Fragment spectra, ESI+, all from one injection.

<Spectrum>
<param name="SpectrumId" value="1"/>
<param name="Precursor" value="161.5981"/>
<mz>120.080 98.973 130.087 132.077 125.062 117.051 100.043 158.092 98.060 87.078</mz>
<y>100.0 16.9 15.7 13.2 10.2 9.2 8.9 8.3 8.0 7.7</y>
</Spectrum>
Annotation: No formula scored well. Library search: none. Observed at 0.9 min.

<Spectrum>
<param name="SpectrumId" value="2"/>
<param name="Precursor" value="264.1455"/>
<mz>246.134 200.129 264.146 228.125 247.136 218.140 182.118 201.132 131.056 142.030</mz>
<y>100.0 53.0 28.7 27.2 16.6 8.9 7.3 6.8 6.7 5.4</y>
<annotation>"C11H20NO5+ (loss of H2O)" "" "C11H22NO6+ (precursor)" "" "" "" "C10H16NO2+ (loss of CH6O4)" "" "" ""</annotation>
</Spectrum>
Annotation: Ion C11H22NO6+, likely [M+H]+ of C11H21NO6; structure open. Likely class: Carboxylic acids and derivatives. A better scan would help confirm this. Observed at 0.9 min.
Chance of each structure for C11H21NO6 [M+H]+: 0.17 CC(C)CC(NCC(=O)C(O)C(O)CO)C(=O)O; 0.05 CC(C)CC(NCC1(O)OCC(O)C1O)C(=O)O (in silico); 0.78 not listed

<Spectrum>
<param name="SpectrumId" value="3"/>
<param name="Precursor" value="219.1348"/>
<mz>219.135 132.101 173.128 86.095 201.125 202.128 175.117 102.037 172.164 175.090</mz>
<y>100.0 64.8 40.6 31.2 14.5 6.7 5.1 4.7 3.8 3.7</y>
<annotation>"C9H19N2O4+ (precursor)" "C6H14NO2+ (loss of C3H5NO2)" "C8H17N2O2+ (loss of CH2O2)" "" "" "" "" "" "" ""</annotation>
</Spectrum>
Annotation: Ion C9H19N2O4+, likely [M+H]+ of C9H18N2O4; structure open. Likely class: Carboxylic acids and derivatives. A better scan would help confirm this. Observed at 0.9 min.
Chance of each structure for C9H18N2O4 [M+H]+: 0.31 Serylleucine, CC(C)CC(NC(=O)C(N)CO)C(=O)O; 0.08 Ser-Ile, CCC(C)C(NC(=O)C(N)CO)C(=O)O; 0.61 not listed

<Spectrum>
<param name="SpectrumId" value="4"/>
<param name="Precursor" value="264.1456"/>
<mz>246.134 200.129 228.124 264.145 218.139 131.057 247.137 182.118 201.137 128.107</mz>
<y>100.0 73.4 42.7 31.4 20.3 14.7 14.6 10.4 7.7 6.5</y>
<annotation>"C11H20NO5+ (loss of H2O)" "" "" "C11H22NO6+ (precursor)" "C10H20NO4+ (loss of CH2O2)" "" "" "C10H16NO2+ (loss of CH6O4)" "" "C7H14NO+"</annotation>
</Spectrum>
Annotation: Ion C11H22NO6+, likely [M+H]+ of C11H21NO6; structure open. Likely class: Carboxylic acids and derivatives. A better scan would help confirm this. Observed at 1.0 min.
Chance of each structure for C11H21NO6 [M+H]+: 0.17 CC(C)CC(NCC(=O)C(O)C(O)CO)C(=O)O; 0.05 CC(C)CC(NCC1(O)OCC(O)C1O)C(=O)O (in silico); 0.78 not listed

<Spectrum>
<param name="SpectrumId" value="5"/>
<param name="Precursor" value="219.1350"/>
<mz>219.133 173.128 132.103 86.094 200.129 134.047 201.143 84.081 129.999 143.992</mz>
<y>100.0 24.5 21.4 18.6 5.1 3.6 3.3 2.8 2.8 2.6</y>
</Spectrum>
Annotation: [M+H]+ of C9H18N2O4; a weak lead is Serylleucine, CC(C)CC(NC(=O)C(N)CO)C(=O)O or something close to it. Observed at 1.0 min.

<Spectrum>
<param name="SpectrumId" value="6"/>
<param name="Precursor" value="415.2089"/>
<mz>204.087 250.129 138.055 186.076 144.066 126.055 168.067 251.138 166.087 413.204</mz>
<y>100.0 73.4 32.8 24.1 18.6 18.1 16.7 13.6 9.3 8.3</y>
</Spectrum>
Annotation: Fragments with one fitting formula: 144.066 C6H10NO3+, 138.055 C7H8NO2+, 126.055 C6H8NO2+. No formula scored well. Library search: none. Observed at 1.0 min.

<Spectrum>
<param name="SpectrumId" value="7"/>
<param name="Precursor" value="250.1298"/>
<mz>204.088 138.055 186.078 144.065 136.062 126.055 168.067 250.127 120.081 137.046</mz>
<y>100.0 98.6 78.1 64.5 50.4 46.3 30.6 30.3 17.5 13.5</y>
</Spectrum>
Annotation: The ion is C10H20NO6+. A better scan would help confirm this. Observed at 1.0 min.

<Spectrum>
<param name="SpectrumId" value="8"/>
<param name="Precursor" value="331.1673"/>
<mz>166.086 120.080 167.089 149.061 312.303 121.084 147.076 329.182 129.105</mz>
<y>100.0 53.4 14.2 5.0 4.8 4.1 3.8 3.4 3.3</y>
<annotation>"C9H12NO2+" "C8H10N+" "" "" "" "" "" "" ""</annotation>
</Spectrum>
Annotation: The ion is C18H23N2O4+. A better scan would help confirm this. Observed at 1.0 min.

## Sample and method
Sample origin: Mus musculus
Instrument: maXis
Preparation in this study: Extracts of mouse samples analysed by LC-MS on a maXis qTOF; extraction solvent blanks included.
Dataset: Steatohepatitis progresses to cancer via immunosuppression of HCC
Keywords: HCC, NAFLD, NASH
Accession: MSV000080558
